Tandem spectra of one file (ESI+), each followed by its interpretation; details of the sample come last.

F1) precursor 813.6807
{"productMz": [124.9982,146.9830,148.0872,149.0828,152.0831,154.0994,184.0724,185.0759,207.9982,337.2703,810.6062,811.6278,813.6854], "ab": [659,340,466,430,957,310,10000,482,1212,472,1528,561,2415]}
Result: C47H94N2O6P+; most likely C47H93N2O6P as [M+H]+. No structure assigned. Likely class: Sphingolipids. Estimated probability 0.87. RT 871 s.
Assigned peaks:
  207.9982 C5H7NO6P+
  813.6854 precursor

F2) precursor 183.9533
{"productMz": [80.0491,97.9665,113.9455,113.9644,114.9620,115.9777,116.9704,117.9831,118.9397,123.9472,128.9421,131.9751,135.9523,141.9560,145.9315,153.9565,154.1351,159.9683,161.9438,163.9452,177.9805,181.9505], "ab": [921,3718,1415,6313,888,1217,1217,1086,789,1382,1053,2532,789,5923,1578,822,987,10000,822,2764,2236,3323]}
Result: Reads as inorganic or metal-containing ion. Estimated probability 0.80. RT 900 s.

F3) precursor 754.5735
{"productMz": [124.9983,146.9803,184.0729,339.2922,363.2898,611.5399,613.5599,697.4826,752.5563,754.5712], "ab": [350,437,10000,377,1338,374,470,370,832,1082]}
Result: Tentative composition C43H81NO7P+. Likely class: Glycerophospholipids. This scan alone may not settle the call. Estimated probability 0.87. RT 747 s.
Assigned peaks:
  363.2898 C23H39O3+
  754.5712 precursor

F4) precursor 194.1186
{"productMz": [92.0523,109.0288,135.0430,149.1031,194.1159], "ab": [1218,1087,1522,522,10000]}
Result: Tentative composition C11H16NO2+. This scan alone may not settle the call. Estimated probability 0.69. RT 643 s.
Assigned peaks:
  109.0288 C6H5O2+ (C5H11N lost)
  135.0430 C8H7O2+ (C3H9N lost)
  194.1159 precursor

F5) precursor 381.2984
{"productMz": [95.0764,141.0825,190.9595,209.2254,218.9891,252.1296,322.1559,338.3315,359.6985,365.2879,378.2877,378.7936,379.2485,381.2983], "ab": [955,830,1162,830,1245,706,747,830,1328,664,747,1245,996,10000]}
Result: Tentative composition C21H42NaO4+. Another ion of the same compound would help confirm this. RT 627 s.

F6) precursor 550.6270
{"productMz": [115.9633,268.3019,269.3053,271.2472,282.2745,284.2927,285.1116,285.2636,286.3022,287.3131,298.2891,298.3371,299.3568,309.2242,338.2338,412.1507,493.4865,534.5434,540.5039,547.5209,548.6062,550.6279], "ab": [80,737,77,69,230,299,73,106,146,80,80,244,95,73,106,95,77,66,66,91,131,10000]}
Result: Tentative composition C38H80N+. RT 859 s.

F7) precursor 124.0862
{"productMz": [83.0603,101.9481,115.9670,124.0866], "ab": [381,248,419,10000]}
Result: Tentative composition C6H10N3+. RT 633 s.

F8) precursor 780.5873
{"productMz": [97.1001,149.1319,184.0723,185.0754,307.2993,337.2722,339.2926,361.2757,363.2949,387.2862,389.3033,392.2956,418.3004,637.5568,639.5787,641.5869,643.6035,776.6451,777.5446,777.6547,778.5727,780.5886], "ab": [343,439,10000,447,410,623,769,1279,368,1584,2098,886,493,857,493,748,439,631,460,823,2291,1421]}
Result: Tentative composition C45H83NO7P+. RT 814 s.
Assigned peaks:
  149.1319 C11H17+
  307.2993 C21H39O+
  337.2722 C21H37O3+
  387.2862 C25H39O3+
  389.3033 C25H41O3+
  392.2956 C27H38NO+
  639.5787 C40H80O3P+
  641.5869 C43H77O3+
  643.6035 C43H79O3+
  780.5886 precursor

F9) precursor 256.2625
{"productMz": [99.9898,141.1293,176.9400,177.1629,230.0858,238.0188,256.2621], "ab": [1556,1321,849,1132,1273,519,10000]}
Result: Tentative composition C16H34NO+. RT 546 s.

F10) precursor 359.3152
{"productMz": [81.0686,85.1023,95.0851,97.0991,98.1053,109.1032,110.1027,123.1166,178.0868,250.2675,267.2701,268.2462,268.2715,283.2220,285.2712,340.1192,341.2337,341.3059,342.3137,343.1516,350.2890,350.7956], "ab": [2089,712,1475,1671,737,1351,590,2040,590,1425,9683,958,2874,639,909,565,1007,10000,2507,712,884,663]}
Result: Tentatively the lipid MG 18:0 (C21H42O4, [M+H]+). This scan alone may not settle the call. Estimated probability 0.54. RT 626 s.
Assigned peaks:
  81.0686 C6H9+
  85.1023 C6H13+
  95.0851 C7H11+
  123.1166 C9H15+
  341.3059 C21H41O3+ (H2O lost)

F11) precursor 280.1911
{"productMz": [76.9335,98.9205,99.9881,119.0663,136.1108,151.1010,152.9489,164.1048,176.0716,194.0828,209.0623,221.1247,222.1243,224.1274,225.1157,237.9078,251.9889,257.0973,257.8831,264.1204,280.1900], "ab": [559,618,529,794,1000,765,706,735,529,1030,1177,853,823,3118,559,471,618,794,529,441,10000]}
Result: Ion formula C16H26NO3+; adduct and structure open. This scan alone may not settle the call. RT 418 s.

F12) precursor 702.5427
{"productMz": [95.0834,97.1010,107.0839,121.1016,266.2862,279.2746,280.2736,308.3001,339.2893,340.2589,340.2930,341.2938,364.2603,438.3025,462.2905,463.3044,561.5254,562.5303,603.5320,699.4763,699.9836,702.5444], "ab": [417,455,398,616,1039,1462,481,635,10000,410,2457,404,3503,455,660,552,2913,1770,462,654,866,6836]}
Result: C39H77NO7P+; most likely C39H76NO7P as [M+H]+. No structure assigned. Likely class: Glycerophospholipids. This scan alone may not settle the call. Estimated probability 0.91. RT 862 s.
Assigned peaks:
  97.1010 C7H13+
  121.1016 C9H13+
  339.2893 C21H39O3+
  340.2589 C16H39NO4P+
  561.5254 C37H69O3+
  562.5303 C33H73NO3P+
  603.5320 C39H71O4+ (H6NO3P lost)
  702.5444 precursor

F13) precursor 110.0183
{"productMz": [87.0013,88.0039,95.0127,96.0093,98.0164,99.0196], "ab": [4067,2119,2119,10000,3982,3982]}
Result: Probably not a sample metabolite as such: magnesium adduct ion, MgC2H7O2Na+. This scan alone may not settle the call. Estimated probability 0.79. RT 510 s.

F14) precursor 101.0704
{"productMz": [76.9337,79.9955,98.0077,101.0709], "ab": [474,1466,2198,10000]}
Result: Tentative composition C4H9N2O+. This scan alone may not settle the call. RT 711 s.

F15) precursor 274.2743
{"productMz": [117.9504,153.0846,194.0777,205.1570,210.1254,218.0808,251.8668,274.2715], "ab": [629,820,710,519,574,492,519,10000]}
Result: Tentative composition C16H36NO2+. This scan alone may not settle the call. RT 861 s.

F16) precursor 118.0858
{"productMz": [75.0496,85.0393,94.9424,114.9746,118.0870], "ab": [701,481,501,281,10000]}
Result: Ion formula C5H12NO2+; adduct and structure open. RT 776 s.

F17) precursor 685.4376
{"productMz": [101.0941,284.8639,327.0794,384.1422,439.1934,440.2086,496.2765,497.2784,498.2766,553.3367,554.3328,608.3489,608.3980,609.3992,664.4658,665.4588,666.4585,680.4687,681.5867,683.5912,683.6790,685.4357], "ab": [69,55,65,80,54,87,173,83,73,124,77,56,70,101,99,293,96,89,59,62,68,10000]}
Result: Tentative composition C42H63NaO4P+. Another ion of the same compound would help confirm this. RT 866 s.

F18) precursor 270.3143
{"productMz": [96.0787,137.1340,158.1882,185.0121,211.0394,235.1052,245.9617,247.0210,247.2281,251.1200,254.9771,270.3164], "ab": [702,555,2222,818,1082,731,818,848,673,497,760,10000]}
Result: Tentative composition C18H40N+. RT 413 s.

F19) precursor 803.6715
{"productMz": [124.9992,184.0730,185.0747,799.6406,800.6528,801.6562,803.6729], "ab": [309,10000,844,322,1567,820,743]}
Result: Probably PC O-38:1, C46H92NO7P, as [M+H]+. The selected precursor is its M+1 isotope peak. Estimated probability 0.85. RT 769 s.

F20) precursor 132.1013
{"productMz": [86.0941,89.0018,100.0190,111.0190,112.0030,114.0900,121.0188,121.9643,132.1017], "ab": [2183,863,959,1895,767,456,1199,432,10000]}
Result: C6H14NO2+; most likely C6H13NO2 as [M+H]+. No structure assigned. RT 851 s.

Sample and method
Organism or sample type: Homo sapiens
Acquired on: maXis
Sample metadata: blank injection
This injection: extract: ethyl acetate and methanol; method: Bruker maXis Impact II, C18 reversed-phase LC-MS/MS; clinical group: cystic fibrosis; material: sputum
Study: Longitudinal CF Sputum Samples
